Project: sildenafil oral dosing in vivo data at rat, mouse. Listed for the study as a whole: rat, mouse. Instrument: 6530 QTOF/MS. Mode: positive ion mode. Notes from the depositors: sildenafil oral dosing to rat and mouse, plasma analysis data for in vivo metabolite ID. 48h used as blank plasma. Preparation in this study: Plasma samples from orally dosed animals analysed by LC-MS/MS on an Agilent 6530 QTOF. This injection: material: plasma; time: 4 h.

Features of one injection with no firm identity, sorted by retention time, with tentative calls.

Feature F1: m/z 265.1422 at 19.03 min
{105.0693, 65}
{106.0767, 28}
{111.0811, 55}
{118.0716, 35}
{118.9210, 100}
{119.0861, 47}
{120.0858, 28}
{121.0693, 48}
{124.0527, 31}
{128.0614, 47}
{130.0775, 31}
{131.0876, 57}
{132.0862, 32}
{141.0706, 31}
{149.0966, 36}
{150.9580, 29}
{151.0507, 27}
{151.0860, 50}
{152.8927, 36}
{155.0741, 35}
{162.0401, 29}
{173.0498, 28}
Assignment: Low-mass fragments fit 149.0966 C10H13O+, 119.0861 C9H11+.

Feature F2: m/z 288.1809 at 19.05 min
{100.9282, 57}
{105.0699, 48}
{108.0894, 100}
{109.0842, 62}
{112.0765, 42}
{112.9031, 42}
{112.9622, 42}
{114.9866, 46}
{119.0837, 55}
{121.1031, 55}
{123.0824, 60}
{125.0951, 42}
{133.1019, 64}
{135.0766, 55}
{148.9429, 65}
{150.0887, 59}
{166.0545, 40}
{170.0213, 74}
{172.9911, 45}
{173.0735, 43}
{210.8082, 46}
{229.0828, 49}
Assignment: Unknown.

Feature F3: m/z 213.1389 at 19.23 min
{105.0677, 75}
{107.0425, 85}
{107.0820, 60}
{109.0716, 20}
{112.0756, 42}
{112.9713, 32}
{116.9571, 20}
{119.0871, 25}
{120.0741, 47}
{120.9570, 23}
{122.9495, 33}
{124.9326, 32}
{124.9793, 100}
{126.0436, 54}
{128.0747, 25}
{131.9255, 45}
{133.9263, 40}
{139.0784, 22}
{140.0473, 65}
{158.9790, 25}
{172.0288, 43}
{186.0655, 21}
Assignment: Low-mass fragments fit 107.0820 C3H11N2O2+.
